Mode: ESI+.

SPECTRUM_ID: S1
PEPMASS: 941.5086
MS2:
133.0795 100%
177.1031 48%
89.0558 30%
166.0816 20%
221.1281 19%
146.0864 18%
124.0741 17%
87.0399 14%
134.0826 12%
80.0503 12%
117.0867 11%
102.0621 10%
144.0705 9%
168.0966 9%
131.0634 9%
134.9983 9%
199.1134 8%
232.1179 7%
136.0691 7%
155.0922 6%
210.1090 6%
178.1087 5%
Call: By mass alone: 155.0922 C6H11N4O+, 80.0503 C5H6N+. Formula: undetermined. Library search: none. Elutes at 5.1 min.

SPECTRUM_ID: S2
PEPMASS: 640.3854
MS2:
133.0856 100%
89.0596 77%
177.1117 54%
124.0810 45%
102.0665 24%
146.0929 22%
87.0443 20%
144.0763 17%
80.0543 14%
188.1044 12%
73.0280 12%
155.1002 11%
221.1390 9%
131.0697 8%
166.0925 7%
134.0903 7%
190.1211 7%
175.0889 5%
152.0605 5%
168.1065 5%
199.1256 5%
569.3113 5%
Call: By mass alone: 144.0763 C5H10N3O2+, 89.0596 C4H9O2+, 87.0443 C4H7O2+, 73.0280 C3H5O2+. Formula: undetermined. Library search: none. Elutes at 5.1 min.

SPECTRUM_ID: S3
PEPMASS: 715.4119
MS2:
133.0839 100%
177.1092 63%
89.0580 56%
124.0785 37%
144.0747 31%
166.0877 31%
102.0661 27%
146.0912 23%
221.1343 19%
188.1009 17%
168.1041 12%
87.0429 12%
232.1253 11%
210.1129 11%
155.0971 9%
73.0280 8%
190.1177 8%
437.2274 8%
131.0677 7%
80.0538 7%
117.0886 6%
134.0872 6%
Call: By mass alone: 102.0661 C3H8N3O+, 73.0280 C3H5O2+. Formula: undetermined. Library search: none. Elutes at 5.2 min.

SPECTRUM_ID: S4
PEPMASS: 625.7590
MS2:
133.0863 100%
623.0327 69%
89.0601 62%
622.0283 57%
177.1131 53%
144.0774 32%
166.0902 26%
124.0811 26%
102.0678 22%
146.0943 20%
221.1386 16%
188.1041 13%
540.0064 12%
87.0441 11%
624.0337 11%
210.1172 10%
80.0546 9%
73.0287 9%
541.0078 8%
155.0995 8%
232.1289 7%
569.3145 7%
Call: By mass alone: 89.0601 C4H9O2+, 87.0441 C4H7O2+, 73.0287 C3H5O2+. Formula: undetermined. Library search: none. Elutes at 5.0 min.

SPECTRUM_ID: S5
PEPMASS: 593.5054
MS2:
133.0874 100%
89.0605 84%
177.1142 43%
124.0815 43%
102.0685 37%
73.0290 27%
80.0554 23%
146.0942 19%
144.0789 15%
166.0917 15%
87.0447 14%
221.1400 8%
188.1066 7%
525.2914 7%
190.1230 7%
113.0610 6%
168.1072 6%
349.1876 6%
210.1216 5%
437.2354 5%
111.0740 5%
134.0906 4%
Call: By mass alone: 113.0610 C6H9O2+, 89.0605 C4H9O2+, 87.0447 C4H7O2+, 73.0290 C3H5O2+. Formula: undetermined. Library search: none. Elutes at 5.2 min.

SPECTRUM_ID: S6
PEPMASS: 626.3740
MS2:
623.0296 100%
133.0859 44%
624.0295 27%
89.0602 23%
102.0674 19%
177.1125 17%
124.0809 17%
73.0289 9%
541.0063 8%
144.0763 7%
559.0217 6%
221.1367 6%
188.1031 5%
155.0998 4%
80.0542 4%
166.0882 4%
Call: By mass alone: 144.0763 C5H10N3O2+, 89.0602 C4H9O2+, 73.0289 C3H5O2+. Formula: undetermined. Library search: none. Elutes at 5.0 min.

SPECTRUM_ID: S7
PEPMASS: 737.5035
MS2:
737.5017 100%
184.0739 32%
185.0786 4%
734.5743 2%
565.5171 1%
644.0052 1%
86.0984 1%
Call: Candidate ion formulas, none certain: C36H74NaO13+ (65% of fragment height). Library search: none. Elutes at 7.3 min.

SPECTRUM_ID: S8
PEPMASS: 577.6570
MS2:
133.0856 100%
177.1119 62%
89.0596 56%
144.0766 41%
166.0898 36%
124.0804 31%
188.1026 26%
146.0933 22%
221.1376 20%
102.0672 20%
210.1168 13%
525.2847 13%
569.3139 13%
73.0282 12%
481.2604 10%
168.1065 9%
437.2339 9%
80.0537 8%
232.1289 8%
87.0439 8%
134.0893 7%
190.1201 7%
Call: By mass alone: 144.0766 C5H10N3O2+, 89.0596 C4H9O2+, 87.0439 C4H7O2+, 73.0282 C3H5O2+. Formula: undetermined. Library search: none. Elutes at 5.1 min.

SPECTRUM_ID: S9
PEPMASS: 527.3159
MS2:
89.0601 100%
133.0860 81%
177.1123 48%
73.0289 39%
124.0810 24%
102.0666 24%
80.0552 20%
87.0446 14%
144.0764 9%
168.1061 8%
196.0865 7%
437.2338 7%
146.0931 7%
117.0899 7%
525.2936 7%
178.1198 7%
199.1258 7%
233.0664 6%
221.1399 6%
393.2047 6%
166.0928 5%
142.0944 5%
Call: By mass alone: 144.0764 C5H10N3O2+, 89.0601 C4H9O2+, 87.0446 C4H7O2+, 73.0289 C3H5O2+. Formula: undetermined. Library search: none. Elutes at 5.0 min.

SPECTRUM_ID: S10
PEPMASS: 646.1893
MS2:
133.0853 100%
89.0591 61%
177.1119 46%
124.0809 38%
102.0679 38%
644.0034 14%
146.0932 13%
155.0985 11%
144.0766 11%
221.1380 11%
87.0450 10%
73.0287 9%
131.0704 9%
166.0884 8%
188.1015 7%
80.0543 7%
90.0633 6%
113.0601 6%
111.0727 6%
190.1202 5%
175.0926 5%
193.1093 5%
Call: By mass alone: 144.0766 C5H10N3O2+, 89.0591 C4H9O2+, 87.0450 C4H7O2+, 73.0287 C3H5O2+. Formula: undetermined. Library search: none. Elutes at 5.1 min.

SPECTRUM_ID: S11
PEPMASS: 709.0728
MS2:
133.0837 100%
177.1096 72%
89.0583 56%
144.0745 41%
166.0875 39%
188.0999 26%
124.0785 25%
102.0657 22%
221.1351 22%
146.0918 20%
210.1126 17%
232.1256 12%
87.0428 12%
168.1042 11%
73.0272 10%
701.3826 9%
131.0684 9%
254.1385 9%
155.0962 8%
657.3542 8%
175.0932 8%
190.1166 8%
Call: By mass alone: 166.0875 C9H12NO2+, 102.0657 C3H8N3O+. Formula: undetermined. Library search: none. Elutes at 5.2 min.

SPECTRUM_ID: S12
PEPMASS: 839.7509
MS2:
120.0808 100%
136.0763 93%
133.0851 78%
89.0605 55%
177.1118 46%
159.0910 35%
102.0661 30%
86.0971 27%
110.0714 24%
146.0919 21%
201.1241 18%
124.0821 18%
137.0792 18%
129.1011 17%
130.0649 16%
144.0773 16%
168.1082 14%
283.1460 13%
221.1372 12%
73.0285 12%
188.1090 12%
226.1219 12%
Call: By mass alone: 146.0919 C5H12N3O2+, 136.0763 C8H10NO+, 130.0649 C9H8N+, 120.0808 C8H10N+, 110.0714 C5H8N3+, 102.0661 C3H8N3O+, 89.0605 C4H9O2+, 86.0971 C5H12N+, 73.0285 C3H5O2+. Formula: undetermined. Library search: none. Elutes at 5.1 min.

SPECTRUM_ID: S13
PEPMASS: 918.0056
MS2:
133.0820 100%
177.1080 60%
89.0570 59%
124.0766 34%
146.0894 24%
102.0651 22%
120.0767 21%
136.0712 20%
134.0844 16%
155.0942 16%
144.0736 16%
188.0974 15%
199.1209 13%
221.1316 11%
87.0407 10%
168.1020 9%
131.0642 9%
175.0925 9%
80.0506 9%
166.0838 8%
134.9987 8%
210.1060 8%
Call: By mass alone: 124.0766 C7H10NO+, 80.0506 C5H6N+. Formula: undetermined. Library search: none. Elutes at 5.1 min.

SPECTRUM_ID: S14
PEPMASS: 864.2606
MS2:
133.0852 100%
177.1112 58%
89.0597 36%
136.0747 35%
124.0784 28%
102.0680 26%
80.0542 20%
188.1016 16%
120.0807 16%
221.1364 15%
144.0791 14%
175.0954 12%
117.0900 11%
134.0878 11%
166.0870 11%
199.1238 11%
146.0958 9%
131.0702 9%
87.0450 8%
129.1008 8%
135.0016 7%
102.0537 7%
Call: By mass alone: 120.0807 C8H10N+, 89.0597 C4H9O2+, 87.0450 C4H7O2+. Formula: undetermined. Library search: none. Elutes at 5.1 min.

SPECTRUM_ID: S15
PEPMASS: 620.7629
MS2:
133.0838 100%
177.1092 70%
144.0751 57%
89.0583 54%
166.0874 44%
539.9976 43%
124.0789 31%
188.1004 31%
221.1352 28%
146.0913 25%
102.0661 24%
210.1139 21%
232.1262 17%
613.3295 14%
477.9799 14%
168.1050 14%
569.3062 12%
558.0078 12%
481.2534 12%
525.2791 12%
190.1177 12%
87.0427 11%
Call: By mass alone: 166.0874 C9H12NO2+, 102.0661 C3H8N3O+. Formula: undetermined. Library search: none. Elutes at 5.2 min.

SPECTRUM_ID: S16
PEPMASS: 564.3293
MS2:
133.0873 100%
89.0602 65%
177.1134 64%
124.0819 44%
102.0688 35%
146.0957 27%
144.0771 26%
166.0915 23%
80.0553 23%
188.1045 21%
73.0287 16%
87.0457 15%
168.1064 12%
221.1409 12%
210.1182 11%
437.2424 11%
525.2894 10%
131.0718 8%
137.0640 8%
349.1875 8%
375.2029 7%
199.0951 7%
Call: By mass alone: 89.0602 C4H9O2+, 73.0287 C3H5O2+. Formula: undetermined. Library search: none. Elutes at 5.2 min.

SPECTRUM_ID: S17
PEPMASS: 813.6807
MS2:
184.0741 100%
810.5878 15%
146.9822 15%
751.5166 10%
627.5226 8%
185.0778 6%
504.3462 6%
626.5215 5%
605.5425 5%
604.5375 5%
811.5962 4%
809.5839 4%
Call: Ion C47H94N2O6P+, likely [M+H]+ of C47H93N2O6P; structure open. Elutes at 8.8 min.
Annotated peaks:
  184.0741: C5H15NO4P+
  504.3462: C26H51NO6P+
  627.5226: C36H72N2O4P+

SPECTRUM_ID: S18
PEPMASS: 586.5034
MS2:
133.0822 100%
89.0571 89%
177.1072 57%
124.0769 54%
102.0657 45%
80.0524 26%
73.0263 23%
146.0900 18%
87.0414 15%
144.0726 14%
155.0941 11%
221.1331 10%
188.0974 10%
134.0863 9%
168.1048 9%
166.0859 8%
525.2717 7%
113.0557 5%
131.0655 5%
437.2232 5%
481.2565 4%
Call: By mass alone: 124.0769 C7H10NO+, 102.0657 C3H8N3O+. Formula: undetermined. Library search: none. Elutes at 5.1 min.

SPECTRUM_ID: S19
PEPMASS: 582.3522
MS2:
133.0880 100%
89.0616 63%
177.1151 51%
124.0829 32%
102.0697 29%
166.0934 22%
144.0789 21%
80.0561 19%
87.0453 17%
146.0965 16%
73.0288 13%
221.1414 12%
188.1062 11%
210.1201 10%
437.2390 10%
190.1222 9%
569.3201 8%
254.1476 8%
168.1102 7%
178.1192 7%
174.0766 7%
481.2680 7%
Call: By mass alone: 146.0965 C10H12N+, 73.0288 C3H5O2+. Formula: undetermined. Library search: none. Elutes at 5.3 min.

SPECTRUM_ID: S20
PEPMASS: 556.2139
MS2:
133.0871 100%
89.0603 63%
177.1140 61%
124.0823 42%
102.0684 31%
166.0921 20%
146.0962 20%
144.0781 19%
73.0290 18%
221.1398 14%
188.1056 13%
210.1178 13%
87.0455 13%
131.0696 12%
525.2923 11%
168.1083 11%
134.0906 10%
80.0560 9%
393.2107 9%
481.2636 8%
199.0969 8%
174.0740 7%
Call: By mass alone: 146.0962 C10H12N+, 133.0871 C6H13O3+, 89.0603 C4H9O2+, 73.0290 C3H5O2+. Formula: undetermined. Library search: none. Elutes at 5.2 min.

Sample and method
Organism: Homo sapiens
Instrument: maXis
Study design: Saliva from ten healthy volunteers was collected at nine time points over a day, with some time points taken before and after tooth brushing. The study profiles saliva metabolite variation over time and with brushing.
Run details: treatment: before tooth brushing; method: Vials; extract: methanol; time: time point 8; material: saliva
Project: SEED - Saliva Metabolomics
